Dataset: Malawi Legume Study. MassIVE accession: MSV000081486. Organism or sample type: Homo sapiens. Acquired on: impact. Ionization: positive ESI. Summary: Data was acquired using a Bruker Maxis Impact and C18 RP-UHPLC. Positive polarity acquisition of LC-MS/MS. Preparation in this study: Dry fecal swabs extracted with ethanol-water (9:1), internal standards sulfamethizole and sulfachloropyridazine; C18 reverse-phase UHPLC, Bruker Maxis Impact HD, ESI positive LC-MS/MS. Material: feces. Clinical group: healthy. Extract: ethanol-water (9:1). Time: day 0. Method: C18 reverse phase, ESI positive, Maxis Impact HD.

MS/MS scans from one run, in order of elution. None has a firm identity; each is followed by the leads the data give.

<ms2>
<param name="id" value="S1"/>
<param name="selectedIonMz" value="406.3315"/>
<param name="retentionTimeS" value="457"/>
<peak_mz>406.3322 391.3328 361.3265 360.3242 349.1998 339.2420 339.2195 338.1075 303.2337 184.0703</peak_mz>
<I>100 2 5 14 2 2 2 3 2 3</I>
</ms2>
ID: Ion formula probably C25H44NO3+.

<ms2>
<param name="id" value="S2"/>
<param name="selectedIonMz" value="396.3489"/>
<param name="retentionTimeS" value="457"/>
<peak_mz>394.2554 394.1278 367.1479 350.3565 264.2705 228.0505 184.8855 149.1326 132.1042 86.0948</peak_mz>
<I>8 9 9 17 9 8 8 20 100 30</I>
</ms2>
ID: Composition C24H46NO3+; not identified further. Some main peaks are unassigned, so the spectrum may be mixed.

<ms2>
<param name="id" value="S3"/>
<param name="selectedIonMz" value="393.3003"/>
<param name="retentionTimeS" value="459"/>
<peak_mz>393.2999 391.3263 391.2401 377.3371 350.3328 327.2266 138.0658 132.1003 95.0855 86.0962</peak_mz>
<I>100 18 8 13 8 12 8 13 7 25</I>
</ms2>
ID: By mass alone: 138.0658 C6H8N3O+, 95.0855 C7H11+, 86.0962 C5H12N+.

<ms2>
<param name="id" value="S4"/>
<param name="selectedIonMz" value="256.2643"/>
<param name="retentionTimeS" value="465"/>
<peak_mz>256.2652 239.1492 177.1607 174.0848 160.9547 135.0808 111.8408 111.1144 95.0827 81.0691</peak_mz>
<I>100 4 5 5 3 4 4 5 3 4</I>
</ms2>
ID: Ion formula probably C16H34NO+. This scan alone may not settle the call.

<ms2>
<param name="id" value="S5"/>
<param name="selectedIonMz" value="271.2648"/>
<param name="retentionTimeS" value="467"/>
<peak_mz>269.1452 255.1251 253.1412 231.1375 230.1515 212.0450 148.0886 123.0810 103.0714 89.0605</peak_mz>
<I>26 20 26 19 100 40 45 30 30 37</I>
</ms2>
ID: Composition C17H35O2+; not identified further. This scan alone may not settle the call.

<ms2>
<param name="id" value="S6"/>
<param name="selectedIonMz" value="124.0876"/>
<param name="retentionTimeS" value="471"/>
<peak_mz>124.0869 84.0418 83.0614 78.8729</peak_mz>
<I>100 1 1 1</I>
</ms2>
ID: Ion formula probably C6H10N3+. This scan alone may not settle the call.

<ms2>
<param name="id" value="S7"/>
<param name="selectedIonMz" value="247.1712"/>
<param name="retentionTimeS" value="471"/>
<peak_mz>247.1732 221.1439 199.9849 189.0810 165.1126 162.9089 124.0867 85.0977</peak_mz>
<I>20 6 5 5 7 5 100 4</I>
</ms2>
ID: Ion formula probably C16H23O2+. This scan alone may not settle the call. Some main peaks are unassigned, so the spectrum may be mixed.

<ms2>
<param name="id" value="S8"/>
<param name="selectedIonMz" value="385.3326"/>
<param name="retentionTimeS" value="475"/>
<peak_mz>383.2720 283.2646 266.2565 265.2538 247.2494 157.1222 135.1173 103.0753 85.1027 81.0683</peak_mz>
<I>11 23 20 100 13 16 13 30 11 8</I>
<label>"" "C18H35O2+" "" "C18H33O+" "" "C9H17O2+" "C10H15+" "C5H11O2+" "" ""</label>
</ms2>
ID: Tentatively the lipid MG 20:1 (C23H44O4, [M+H]+). Confidence 0.58.
